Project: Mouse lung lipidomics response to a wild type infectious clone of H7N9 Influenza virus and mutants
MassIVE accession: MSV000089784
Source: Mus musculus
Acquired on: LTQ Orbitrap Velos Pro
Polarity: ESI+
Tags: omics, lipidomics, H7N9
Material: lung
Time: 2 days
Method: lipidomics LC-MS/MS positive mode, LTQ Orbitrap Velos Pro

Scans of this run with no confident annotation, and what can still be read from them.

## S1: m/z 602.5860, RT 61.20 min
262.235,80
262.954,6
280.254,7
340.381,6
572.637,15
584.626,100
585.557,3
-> The ion is C40H76NO2+. This scan alone may not settle the call. Some main peaks are unassigned, so the spectrum may be mixed.

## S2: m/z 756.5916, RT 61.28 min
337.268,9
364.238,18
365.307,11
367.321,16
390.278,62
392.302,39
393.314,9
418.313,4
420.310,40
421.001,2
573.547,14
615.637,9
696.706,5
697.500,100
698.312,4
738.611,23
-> Best ion formula, uncertain: C43H83NO7P+. This scan alone may not settle the call.

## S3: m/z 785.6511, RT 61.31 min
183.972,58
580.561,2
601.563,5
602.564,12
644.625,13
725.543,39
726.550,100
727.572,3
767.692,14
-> Best ion formula, uncertain: C45H90N2O6P+. This scan alone may not settle the call. Some main peaks are unassigned, so the spectrum may be mixed.

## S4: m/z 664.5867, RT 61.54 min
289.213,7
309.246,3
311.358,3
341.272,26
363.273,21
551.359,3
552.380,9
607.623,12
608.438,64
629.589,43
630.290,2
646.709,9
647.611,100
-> Best ion formula, uncertain: C41H78NO5+. This scan alone may not settle the call. Some main peaks are unassigned, so the spectrum may be mixed.

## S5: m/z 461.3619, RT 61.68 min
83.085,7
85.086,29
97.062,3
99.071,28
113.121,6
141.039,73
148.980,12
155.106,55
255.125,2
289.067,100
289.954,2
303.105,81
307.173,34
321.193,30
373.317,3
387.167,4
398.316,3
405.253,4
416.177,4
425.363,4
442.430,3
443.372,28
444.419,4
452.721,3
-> Best ion formula, uncertain: C29H49O4+. This scan alone may not settle the call. Some main peaks are unassigned, so the spectrum may be mixed.

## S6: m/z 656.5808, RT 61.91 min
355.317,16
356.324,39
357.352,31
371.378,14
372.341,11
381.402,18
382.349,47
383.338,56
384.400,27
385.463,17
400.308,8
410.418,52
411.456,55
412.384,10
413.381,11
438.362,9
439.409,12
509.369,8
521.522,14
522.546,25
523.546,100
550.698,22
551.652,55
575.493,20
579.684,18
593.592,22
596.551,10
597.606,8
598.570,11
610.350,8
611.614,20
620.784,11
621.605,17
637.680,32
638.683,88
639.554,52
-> Best ion formula, uncertain: C39H78NO6+.

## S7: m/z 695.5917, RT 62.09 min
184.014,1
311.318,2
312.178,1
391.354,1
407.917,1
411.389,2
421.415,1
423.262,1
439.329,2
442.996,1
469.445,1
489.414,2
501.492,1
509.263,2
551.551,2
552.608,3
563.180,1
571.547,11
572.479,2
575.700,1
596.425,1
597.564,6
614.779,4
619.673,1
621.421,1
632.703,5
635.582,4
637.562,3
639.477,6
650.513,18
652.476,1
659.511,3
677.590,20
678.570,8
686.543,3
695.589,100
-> Best ion formula, uncertain: C41H79N2O6+. Another ion of the same compound would help confirm this.

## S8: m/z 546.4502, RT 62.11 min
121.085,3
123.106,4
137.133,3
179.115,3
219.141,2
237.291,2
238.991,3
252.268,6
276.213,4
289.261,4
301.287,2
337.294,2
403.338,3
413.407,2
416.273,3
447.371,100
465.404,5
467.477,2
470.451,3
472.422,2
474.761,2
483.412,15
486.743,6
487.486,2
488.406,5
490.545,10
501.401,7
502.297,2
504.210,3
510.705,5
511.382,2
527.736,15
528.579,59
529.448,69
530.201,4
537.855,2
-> Best ion formula, uncertain: C34H60NO4+. Confidence 0.60.
Peak formulas, by exact mass: 252.268: C17H34N+ | 447.371: C28H49NO3+• | 529.448: C34H59NO3+•

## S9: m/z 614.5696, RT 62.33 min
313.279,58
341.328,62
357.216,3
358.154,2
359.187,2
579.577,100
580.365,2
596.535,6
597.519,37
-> Best ion formula, uncertain: C37H76NO5+.

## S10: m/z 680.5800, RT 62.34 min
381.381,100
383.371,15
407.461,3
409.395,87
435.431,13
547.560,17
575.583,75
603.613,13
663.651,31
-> The ion is C41H78NO6+. This scan alone may not settle the call.

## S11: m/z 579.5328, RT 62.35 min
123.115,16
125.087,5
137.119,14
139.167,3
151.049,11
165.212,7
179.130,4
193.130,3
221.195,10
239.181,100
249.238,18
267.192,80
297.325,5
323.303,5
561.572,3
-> The ion is C37H71O4+. This scan alone may not settle the call.

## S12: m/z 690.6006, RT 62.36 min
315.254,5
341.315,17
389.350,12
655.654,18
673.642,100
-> The ion is C43H80NO5+. This scan alone may not settle the call. Some main peaks are unassigned, so the spectrum may be mixed.

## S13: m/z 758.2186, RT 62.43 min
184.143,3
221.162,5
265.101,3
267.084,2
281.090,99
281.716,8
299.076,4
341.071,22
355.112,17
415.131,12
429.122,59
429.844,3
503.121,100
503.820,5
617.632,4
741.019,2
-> Reads as siloxane background ion. This scan alone may not settle the call. Confidence 0.93.

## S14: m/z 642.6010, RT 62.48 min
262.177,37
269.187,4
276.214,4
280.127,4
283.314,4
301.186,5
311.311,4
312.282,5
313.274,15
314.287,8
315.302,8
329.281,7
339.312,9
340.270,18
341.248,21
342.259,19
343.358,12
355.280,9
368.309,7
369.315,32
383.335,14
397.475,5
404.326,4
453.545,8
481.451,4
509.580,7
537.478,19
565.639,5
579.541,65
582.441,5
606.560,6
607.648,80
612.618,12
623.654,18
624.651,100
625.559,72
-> Best ion formula, uncertain: C39H80NO5+. Some main peaks are unassigned, so the spectrum may be mixed.

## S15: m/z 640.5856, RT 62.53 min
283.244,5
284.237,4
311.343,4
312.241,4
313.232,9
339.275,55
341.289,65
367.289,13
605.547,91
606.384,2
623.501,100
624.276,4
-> Best ion formula, uncertain: C39H78NO5+. This scan alone may not settle the call.

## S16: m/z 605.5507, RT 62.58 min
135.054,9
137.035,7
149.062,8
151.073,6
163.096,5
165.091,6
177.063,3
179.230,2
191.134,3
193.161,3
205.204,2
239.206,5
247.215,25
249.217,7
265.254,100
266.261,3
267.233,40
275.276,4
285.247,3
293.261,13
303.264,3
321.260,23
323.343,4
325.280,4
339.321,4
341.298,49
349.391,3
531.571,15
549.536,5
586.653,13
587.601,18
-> Best ion formula, uncertain: C39H73O4+. This scan alone may not settle the call.
